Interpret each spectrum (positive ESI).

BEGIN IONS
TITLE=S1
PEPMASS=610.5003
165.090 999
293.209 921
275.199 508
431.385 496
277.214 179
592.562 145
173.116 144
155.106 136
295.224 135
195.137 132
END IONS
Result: Formula candidates: C36H68NO6+ (score 0.27, explains 92%). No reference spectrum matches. Observed at 546 s. CE 27.

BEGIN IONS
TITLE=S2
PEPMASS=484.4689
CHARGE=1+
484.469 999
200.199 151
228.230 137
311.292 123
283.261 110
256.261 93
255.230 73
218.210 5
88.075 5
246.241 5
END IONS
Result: Formula candidates: C30H62NO3+ (score 0.59, explains 100%). The first would be C30H61NO3 as [M+H]+. Assuming C30H62NO3+: main product ions: 311.292 C20H39O2+, 283.261 C18H35O2+, 256.261 C16H34NO+, 255.230 C16H31O2+, 228.230 C14H30NO+, 200.199 C12H26NO+. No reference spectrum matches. Observed at 546 s. CE 27.

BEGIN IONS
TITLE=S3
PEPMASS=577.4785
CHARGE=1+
277.214 999 C18H29O2+
295.224 623 C18H31O3+
151.111 573 C10H15O+
265.251 263 C18H33O+
95.085 258 C7H11+
99.080 241 C6H11O+
163.111 227 C11H15O+
135.116 224 C10H15+
161.131 218 C12H17+
149.131 214 C11H17+
END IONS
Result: Ion formula probably C36H65O5+. Estimated probability 0.63. Observed at 547 s. CE 27.

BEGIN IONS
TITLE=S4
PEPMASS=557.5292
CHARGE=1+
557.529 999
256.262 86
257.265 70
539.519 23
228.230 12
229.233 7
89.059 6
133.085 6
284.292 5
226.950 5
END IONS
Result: A weak lead: Cer 34:0;O3, C34H69NO4, [M+H]+. The selected precursor is its M+1 isotope peak. Estimated probability 0.58. Observed at 547 s. CE 27.

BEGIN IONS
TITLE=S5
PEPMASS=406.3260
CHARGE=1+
360.321 999 C22H43NNaO+ (loss of CH2O2)
406.326 551 precursor
360.295 24
360.348 22
299.176 14
319.142 12
111.053 12
314.287 12
326.832 11
324.701 11
END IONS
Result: Ion formula probably C23H45NNaO3+. A better scan would help confirm this. Estimated probability 0.90. Observed at 547 s. CE 27.
Structure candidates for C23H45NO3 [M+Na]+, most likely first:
  Serinolamide A, CCCCCCCCCCCCCC=CCCC(=O)N(C)C(CO)COC: 0.18
  11-(dodecanoylamino)undecanoic acid, CCCCCCCCCCCC(=O)NCCCCCCCCCCC(=O)O: 0.03
  not listed: 0.79

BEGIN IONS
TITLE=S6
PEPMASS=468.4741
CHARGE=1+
468.474 999 precursor
212.236 613 C14H30N+
283.261 324 C18H35O2+
184.205 236 C12H26N+
311.292 141 C20H39O2+
230.246 130 C14H32NO+
133.085 81
89.059 74
283.172 49
202.215 46 C12H28NO+
END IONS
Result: Ion formula probably C30H62NO2+. Estimated probability 0.81. Observed at 548 s. CE 27.

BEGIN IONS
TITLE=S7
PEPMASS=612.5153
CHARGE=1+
195.137 999 C12H19O2+
277.214 799 C18H29O2+
295.224 721 C18H31O3+
213.147 374 C12H21O3+
149.131 331 C11H17+
151.111 157 C10H15O+
159.116 148 C12H15+
177.126 140 C12H17O+
135.116 127 C10H15+
265.250 125 C18H33O+
END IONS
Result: C36H70NO6+; most likely C36H66O6 as [M+NH4]+. No structure assigned. Class: Fatty Acyls. Estimated probability 0.74. Observed at 548 s. CE 27.

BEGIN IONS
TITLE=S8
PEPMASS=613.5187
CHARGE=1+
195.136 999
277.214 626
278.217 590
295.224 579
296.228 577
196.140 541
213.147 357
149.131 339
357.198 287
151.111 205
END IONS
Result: Ion formula probably C36H70NO6+. The selected precursor is its M+1 isotope peak. Estimated probability 0.72. Observed at 549 s. CE 27.

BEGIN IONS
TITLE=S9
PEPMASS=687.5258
130.049 999 C5H8NO3+
129.065 766 C5H9N2O2+
147.075 697 C5H11N2O3+
261.219 256 C18H29O+
84.044 140 C4H6NO+
407.290 119 C23H39N2O4+
390.262 114 C23H36NO4+
243.210 99 C18H27+
83.060 88 C4H7N2+
102.054 81 C4H8NO2+
END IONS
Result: [M+H]+ of C41H70N2O6; a weak lead is CCCCCC=CCC=CCCCCCCCC(=O)OC(C)CCCC=CCC=CCCCCCCCC(=O)NC(CCC(N)=O)C(=O)O or something close to it. Class: Carboxylic acids and derivatives. Estimated probability 0.52. Observed at 549 s. CE 27.
Structure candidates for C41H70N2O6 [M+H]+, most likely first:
  CCCCCC=CCC=CCCCCCCCC(=O)OC(C)CCCC=CCC=CCCCCCCCC(=O)NC(CCC(N)=O)C(=O)O: 0.28
  CCCCCC=CCC=CCCCCCCCC(=O)OC(C=CCC=CCCCCC)CCCCCCC(=O)NC(CCC(N)=O)C(=O)O (in silico): 0.04
  not listed: 0.68

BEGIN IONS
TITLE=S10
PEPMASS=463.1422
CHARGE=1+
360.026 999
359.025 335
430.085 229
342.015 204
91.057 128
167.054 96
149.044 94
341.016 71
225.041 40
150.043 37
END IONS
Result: Reads as siloxane background ion. A better scan would help confirm this. Estimated probability 0.93. Observed at 549 s. CE 27.

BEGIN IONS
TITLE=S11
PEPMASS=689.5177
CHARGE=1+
184.072 999 C5H15NO4P+
147.075 38
130.049 35
129.065 32
86.096 28
89.059 17
104.106 15
261.219 13
124.999 12
END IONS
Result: C37H74N2O7P+; most likely C37H70NO7P as [M+NH4]+. No structure assigned. A better scan would help confirm this. Estimated probability 0.70. Observed at 549 s. CE 27.

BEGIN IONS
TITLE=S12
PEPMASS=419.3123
149.022 999 C8H5O3+
85.101 255 C6H13+
153.053 48 C8H9O3+
419.311 25 precursor
167.032 24
387.415 18
396.155 15
76.042 15
204.929 14
377.445 14
END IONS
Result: C26H43O4+; most likely C26H42O4 as [M+H]+. No structure assigned. Class: Benzene and substituted derivatives. A better scan would help confirm this. Estimated probability 0.82. Observed at 549 s. CE 27.
Structure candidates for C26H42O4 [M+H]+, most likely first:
  Diisononyl phthalate, CC(C)CCCCCCOC(=O)c1ccccc1C(=O)OCCCCCCC(C)C: 0.30
  2-(16-methylheptadecoxycarbonyl)benzoic acid, CC(C)CCCCCCCCCCCCCCCOC(=O)c1ccccc1C(=O)O: 0.04
  Octyl decyl phthalate, CCCCCCCCCCOC(=O)c1ccccc1C(=O)OCCCCCCCC: 0.03
  not listed: 0.63

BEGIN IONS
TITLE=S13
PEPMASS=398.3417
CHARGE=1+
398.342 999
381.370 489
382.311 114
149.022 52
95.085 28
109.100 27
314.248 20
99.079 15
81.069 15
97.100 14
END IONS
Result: Small ions: 109.100 C8H13+, 95.085 C7H11+. Formula: undetermined. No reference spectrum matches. Observed at 549 s. CE 27.

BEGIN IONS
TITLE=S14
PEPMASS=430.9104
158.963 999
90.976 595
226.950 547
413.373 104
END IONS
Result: Reads as inorganic or metal-containing ion. Estimated probability 0.80. The spectrum may be mixed. Observed at 549 s. CE 27.

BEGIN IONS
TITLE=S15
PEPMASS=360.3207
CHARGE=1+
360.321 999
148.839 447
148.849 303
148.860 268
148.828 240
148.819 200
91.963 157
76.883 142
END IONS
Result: Ion formula probably C22H43NNaO+. Another ion of the same compound would help confirm this. Much of the strong signal is not assigned to this ion. Observed at 550 s. CE 27.

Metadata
Sample origin: Helicoverpa armigera
MS platform: Thermo Fusion Tribrid Orbitrap
Study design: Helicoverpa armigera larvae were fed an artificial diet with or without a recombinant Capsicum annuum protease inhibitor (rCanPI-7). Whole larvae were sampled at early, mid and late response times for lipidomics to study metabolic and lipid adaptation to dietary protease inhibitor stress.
Run details: treatment: artificial diet (control); medium: artificial diet; material: whole larvae; method: positive mode; time: late response (48 h)
Project: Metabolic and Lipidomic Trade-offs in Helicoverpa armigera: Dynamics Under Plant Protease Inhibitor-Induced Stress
